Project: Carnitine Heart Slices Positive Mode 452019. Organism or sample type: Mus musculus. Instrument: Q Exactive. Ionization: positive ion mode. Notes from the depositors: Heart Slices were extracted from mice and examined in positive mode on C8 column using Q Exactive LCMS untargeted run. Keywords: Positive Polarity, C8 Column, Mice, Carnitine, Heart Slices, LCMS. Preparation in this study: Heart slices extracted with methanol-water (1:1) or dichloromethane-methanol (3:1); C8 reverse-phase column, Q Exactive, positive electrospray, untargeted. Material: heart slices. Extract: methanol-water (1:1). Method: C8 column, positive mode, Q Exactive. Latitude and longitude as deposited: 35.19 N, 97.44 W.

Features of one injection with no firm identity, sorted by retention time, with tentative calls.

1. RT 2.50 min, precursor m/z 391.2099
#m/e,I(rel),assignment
57.0706,11.7,C4H9+
67.0549,4.5,C5H7+
69.0451,3.2,
69.0705,3.9,
71.0861,13.8,C5H11+
79.0547,5.4,C6H7+
81.0703,4.6,C6H9+
91.0546,5.4,C7H7+
93.0703,4.7,C7H9+
95.0496,2.7,
95.0858,2.4,
105.0702,3.7,
107.0496,2.9,
109.0650,2.7,
117.0700,3.2,
119.0860,2.7,
121.0284,2.6,
129.0699,2.3,
131.0856,3.5,
137.0455,2.1,
149.0233,100.0,C8H5O3+
150.0266,7.2,
163.0741,2.1,
167.0340,10.6,C8H7O4+
177.0883,75.7,C9H14NaO2+
178.0922,3.7,
184.0732,2.8,
207.0988,26.3,C10H16NaO3+
208.1019,2.4,
283.1505,20.3,
284.1531,2.7,
373.1992,2.8,
375.2145,2.2,
389.1941,22.4,
389.2503,7.1,
391.2094,66.8,precursor
Assignment: Tentative composition C20H32NaO6+. Estimated probability 0.74.

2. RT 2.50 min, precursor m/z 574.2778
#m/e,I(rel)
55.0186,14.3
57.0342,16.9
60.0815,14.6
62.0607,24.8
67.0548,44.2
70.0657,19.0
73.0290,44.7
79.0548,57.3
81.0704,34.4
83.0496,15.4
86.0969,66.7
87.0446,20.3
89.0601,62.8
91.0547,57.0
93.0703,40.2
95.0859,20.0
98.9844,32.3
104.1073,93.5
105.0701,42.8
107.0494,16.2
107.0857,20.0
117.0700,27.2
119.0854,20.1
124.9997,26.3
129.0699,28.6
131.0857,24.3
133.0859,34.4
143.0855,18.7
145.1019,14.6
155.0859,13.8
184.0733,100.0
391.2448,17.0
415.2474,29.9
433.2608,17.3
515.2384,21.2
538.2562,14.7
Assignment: Candidate ion formulas, none certain: C27H45NO10P+, score 0.54. If C27H45NO10P+: fragments: 538.2562 C27H41NO8P+, 433.2608 C25H37O6+, 184.0733 C5H15NO4P+, 155.0859 C12H11+, 145.1019 C11H13+, 143.0855 C11H11+, 133.0859 C6H13O3+, 131.0857 C10H11+, 129.0699 C10H9+, 124.9997 C2H6O4P+, 119.0854 C9H11+, 117.0700 C9H9+, 107.0857 C8H11+, 107.0494 C7H7O+, 105.0701 C8H9+, 104.1073 C5H14NO+, 98.9844 H4O4P+, 95.0859 C7H11+, 93.0703 C7H9+, 91.0547 C7H7+, 89.0601 C4H9O2+, 87.0446 C4H7O2+, 86.0969 C5H12N+, 83.0496 C5H7O+, 81.0704 C6H9+, 79.0548 C6H7+, 73.0290 C3H5O2+, 70.0657 C4H8N+, 67.0548 C5H7+, 62.0607 C2H8NO+, 60.0815 C3H10N+, 57.0342 C3H5O+, 55.0186 C3H3O+. Losses from the precursor: C2H8NO4P to 433.2608.

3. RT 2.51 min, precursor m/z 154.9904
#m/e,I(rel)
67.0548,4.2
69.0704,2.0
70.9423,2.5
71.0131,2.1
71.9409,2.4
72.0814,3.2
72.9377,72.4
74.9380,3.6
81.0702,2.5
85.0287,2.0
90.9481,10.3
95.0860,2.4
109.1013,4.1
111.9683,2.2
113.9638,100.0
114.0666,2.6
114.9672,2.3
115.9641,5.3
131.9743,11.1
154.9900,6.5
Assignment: Likely inorganic or metal-containing ion. Estimated probability 0.80.

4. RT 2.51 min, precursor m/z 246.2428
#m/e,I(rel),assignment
55.0186,1.5,C3H3O+
55.0550,3.3,C4H7+
56.9655,2.5,
57.0706,8.0,C4H9+
67.0548,3.1,C5H7+
69.0704,3.4,C5H9+
70.0657,10.8,
71.0497,1.3,C4H7O+
71.0861,2.2,C5H11+
79.0547,3.3,C6H7+
81.0703,4.7,C6H9+
83.0860,3.1,C6H11+
88.0761,15.9,
91.0546,3.3,
93.0701,3.6,C7H9+
95.0494,1.2,
95.0859,2.7,C7H11+
97.1015,1.2,C7H13+
102.0916,3.8,
105.0702,2.8,
106.0865,8.5,
107.0853,2.2,C8H11+
109.1012,1.3,C8H13+
117.0702,2.2,
119.0856,1.2,
121.1012,1.5,C9H13+
124.0870,26.8,
129.0699,1.5,
131.0858,2.2,
143.0855,1.5,
164.1514,1.2,
181.1779,1.6,
226.1799,3.4,
227.1832,9.2,
228.2319,6.6,C14H30NO+ loss of H2O
246.2423,100.0,precursor
Assignment: Ion formula C14H32NO2+; adduct and structure open. Estimated probability 0.99.

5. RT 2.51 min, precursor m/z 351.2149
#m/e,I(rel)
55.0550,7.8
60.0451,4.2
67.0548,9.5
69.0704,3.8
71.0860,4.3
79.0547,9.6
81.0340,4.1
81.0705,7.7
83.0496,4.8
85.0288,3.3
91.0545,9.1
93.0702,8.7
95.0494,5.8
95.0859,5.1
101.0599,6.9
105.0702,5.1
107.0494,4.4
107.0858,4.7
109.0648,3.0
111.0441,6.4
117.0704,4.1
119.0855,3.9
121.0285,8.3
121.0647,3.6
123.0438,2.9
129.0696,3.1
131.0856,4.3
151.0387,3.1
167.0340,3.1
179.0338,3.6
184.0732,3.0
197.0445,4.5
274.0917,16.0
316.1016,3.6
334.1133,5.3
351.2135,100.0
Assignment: Fragments with one fitting formula: 131.0856 C10H11+, 129.0696 C10H9+, 119.0855 C9H11+, 117.0704 C9H9+, 107.0858 C8H11+, 107.0494 C7H7O+, 105.0702 C8H9+, 101.0599 C5H9O2+, 95.0859 C7H11+, 95.0494 C6H7O+, 93.0702 C7H9+, 91.0545 C7H7+, 85.0288 C4H5O2+, 83.0496 C5H7O+, 81.0705 C6H9+, 81.0340 C5H5O+, 79.0547 C6H7+, 71.0860 C5H11+, 69.0704 C5H9+, 67.0548 C5H7+, 60.0451 C2H6NO+, 55.0550 C4H7+.

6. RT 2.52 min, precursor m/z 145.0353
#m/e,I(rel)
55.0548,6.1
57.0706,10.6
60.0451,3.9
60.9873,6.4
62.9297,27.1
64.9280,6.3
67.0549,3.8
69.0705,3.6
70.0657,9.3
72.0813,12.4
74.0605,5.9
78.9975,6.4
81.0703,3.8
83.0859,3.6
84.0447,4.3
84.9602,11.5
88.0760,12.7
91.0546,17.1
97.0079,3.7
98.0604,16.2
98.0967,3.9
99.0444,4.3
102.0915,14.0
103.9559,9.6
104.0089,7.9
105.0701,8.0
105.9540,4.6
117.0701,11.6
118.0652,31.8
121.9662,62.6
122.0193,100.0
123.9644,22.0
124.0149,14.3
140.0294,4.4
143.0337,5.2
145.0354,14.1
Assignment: Fragments with one fitting formula: 74.0605 C3H8NO+.

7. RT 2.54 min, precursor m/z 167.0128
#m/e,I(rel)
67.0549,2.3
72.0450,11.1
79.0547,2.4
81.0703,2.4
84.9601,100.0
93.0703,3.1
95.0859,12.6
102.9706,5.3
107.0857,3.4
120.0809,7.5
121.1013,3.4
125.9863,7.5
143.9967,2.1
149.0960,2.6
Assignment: Fragments with one fitting formula: 72.0450 C3H6NO+.

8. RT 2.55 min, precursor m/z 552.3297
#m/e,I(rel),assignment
60.0815,13.2,C3H10N+
67.0548,2.3,
71.0735,4.6,
86.0969,45.2,C5H12N+
98.9845,3.8,
104.1073,70.5,C5H14NO+
105.1105,3.5,
124.9999,25.8,C2H6O4P+
184.0732,100.0,C5H15NO4P+
185.0768,4.7,
412.2093,3.8,
452.2398,2.8,
534.3190,7.3,C26H49NO8P+ loss of H2O
552.3298,10.2,precursor
Assignment: Tentatively the lipid LPC 18:2;O2 (C26H50NO9P, [M+H]+). Estimated probability 0.90.

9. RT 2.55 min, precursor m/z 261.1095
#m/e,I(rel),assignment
55.0549,1.4,C4H7+
56.0502,1.6,
56.9653,1.5,
57.0342,0.9,C3H5O+
57.0706,2.1,C4H9+
58.0658,0.8,
67.0548,2.5,C5H7+
69.0705,2.6,C5H9+
71.0862,0.8,C5H11+
74.0605,1.4,
79.0547,3.1,C6H7+
81.0703,3.1,C6H9+
83.0859,1.4,C6H11+
88.0761,4.7,
91.0546,3.5,C7H7+
93.0700,2.2,C7H9+
95.0492,1.6,C6H7O+
95.0859,2.1,C7H11+
97.0649,0.8,C6H9O+
105.0699,2.6,C8H9+
107.0855,1.0,C8H11+
109.0647,1.2,C7H9O+
116.0707,1.1,
117.0699,1.8,C9H9+
119.0855,2.1,C9H11+
121.1012,1.1,C9H13+
129.0698,1.4,C10H9+
131.0852,1.7,C10H11+
133.1012,0.9,C10H13+
143.0854,1.4,C11H11+
145.1008,1.7,C11H13+
149.0962,0.9,C10H13O+
159.1165,1.0,C12H15+
214.2163,4.5,
259.2049,1.2,
261.1091,100.0,precursor
Assignment: C13H18NaO4+; most likely C13H18O4 as [M+Na]+. No structure assigned. Estimated probability 0.77.

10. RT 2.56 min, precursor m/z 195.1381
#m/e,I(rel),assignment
55.0550,18.8,C4H7+
56.9656,16.3,
58.0658,27.9,
67.0548,47.7,C5H7+
69.0705,22.2,C5H9+
72.9377,31.3,
79.0548,37.2,C6H7+
81.0340,29.5,C5H5O+
81.0704,64.9,C6H9+
83.0496,15.9,C5H7O+
89.0600,15.9,
91.0546,34.0,C7H7+
93.0702,44.2,C7H9+
95.0495,17.9,C6H7O+
95.0859,41.5,C7H11+
105.0702,17.7,C8H9+ loss of C4H10O2
107.0494,24.4,C7H7O+ loss of C5H12O
107.0857,30.9,C8H11+ loss of C4H8O2
109.0650,13.1,C7H9O+ loss of C5H10O
109.1015,15.7,C8H13+ loss of C4H6O2
113.9639,78.4,
119.0857,16.8,C9H11+ loss of C3H8O2
121.1014,15.1,C9H13+ loss of C3H6O2
125.9642,22.0,
131.9510,17.6,
131.9741,17.7,
133.1011,22.3,C10H13+ loss of C2H6O2
135.0441,100.0,
135.1168,26.1,C10H15+ loss of C2H4O2
137.0959,12.5,C9H13O+ loss of C3H6O
149.1322,13.8,C11H17+ loss of CH2O2
159.1167,13.1,C12H15+ loss of 2 H2O
172.9774,12.2,
177.1272,13.1,C12H17O+ loss of H2O
193.1586,18.1,
195.1380,24.8,precursor
Assignment: Ion formula C12H19O2+; adduct and structure open. Estimated probability 1.00.

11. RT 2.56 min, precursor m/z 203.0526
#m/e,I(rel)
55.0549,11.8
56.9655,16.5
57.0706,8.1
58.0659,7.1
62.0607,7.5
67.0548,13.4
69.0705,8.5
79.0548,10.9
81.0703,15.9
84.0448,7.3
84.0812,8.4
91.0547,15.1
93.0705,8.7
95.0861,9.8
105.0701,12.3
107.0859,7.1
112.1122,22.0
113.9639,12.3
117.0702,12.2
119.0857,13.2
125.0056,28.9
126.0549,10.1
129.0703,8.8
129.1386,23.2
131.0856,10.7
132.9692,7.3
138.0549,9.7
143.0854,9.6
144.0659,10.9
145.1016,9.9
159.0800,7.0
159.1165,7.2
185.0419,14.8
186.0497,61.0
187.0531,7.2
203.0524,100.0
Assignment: Losses from the precursor: H2O to 185.0419, C6H6 to 125.0056. Fragments with one fitting formula: 143.0854 C11H11+, 131.0856 C10H11+, 129.0703 C10H9+, 117.0702 C9H9+, 105.0701 C8H9+, 91.0547 C7H7+, 84.0448 C4H6NO+, 79.0548 C6H7+.

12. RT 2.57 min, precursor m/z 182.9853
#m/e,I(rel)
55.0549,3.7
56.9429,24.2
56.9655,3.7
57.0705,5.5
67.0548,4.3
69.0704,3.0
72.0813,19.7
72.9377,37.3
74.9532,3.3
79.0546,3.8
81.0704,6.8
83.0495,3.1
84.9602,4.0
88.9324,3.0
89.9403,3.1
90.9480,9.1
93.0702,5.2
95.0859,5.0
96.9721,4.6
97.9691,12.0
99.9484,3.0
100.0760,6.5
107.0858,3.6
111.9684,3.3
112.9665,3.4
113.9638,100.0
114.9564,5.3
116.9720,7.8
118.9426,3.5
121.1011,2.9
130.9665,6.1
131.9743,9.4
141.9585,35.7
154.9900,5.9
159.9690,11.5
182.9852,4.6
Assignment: Likely inorganic or metal-containing ion. Estimated probability 0.80.

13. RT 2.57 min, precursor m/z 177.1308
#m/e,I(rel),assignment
55.0549,2.2,
56.9655,2.0,
57.0706,100.0,C4H9+
58.0658,8.7,
58.0739,4.6,
65.0062,5.0,CH5OS+
67.0548,3.4,
69.0453,6.3,
69.0705,2.9,
71.0861,82.3,C5H11+
72.0894,4.8,
79.0548,5.5,
81.0339,2.8,
81.0703,5.4,C6H9+ loss of C3H12OS
88.0221,3.0,
91.0546,19.8,
93.0702,5.2,
95.0494,2.0,
95.0859,3.4,
105.0701,5.0,
107.0494,5.4,
107.0856,3.5,
117.0699,6.0,
119.0492,23.6,
119.0856,4.6,
121.1010,2.7,
131.0854,5.6,
133.1012,4.9,
155.9748,2.4,
159.1170,2.2,
161.0958,3.5,
175.1483,2.0,
177.1301,50.2,precursor
Assignment: C9H21OS+; most likely C9H20OS as [M+H]+. No structure assigned. Estimated probability 0.86.

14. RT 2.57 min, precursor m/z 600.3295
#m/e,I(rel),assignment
60.0814,13.4,C3H10N+
71.0735,6.2,
86.0968,50.0,C5H12N+
87.1001,2.3,
91.0545,2.1,
98.9845,4.7,H4O4P+
104.1072,63.6,C5H14NO+
105.1105,3.1,
124.9998,26.9,C2H6O4P+
184.0732,100.0,C5H15NO4P+
185.0770,5.1,
582.3192,4.7,C30H49NO8P+ loss of H2O
600.3294,5.7,precursor
Assignment: C30H51NO9P+; most likely C30H50NO9P as [M+H]+. No structure assigned. Estimated probability 0.74.

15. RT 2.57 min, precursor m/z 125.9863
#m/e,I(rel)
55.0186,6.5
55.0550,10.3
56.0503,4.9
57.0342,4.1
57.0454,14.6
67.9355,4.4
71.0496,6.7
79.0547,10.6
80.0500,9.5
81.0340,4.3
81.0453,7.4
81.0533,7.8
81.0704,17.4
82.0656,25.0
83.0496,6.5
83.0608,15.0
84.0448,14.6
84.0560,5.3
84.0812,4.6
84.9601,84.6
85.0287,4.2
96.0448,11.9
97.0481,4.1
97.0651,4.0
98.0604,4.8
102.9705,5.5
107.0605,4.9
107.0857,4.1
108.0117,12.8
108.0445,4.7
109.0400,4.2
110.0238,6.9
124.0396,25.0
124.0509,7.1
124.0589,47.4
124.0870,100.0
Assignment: Not annotated.

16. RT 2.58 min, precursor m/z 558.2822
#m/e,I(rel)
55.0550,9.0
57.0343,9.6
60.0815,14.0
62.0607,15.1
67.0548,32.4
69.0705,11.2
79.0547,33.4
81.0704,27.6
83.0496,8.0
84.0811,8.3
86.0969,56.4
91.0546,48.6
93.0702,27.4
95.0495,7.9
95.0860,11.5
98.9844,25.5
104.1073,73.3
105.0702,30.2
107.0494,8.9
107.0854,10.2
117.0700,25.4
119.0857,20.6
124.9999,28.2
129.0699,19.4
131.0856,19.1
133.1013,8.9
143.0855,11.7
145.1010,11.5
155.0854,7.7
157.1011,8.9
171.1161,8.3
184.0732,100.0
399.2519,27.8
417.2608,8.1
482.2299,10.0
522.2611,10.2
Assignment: Candidate ion formulas, none certain: C27H45NO9P+, score 0.66. Top candidate: [M+H]+ of C27H44NO9P. If C27H45NO9P+: assigned ions: 522.2611 C27H41NO7P+, 482.2299 C24H37NO7P+, 399.2519 C18H40O7P+, 184.0732 C5H15NO4P+, 157.1011 C12H13+, 155.0854 C12H11+, 145.1010 C11H13+, 143.0855 C11H11+, 133.1013 C10H13+, 131.0856 C10H11+, 129.0699 C10H9+, 124.9999 C2H6O4P+, 119.0857 C9H11+, 117.0700 C9H9+, 107.0854 C8H11+, 107.0494 C7H7O+, 105.0702 C8H9+, 104.1073 C5H14NO+, 98.9844 H4O4P+, 95.0860 C7H11+, 95.0495 C6H7O+, 93.0702 C7H9+, 91.0546 C7H7+, 86.0969 C5H12N+, 84.0811 C5H10N+, 83.0496 C5H7O+, 81.0704 C6H9+, 79.0547 C6H7+, 69.0705 C5H9+, 67.0548 C5H7+, 62.0607 C2H8NO+, 60.0815 C3H10N+, 57.0343 C3H5O+, 55.0550 C4H7+.
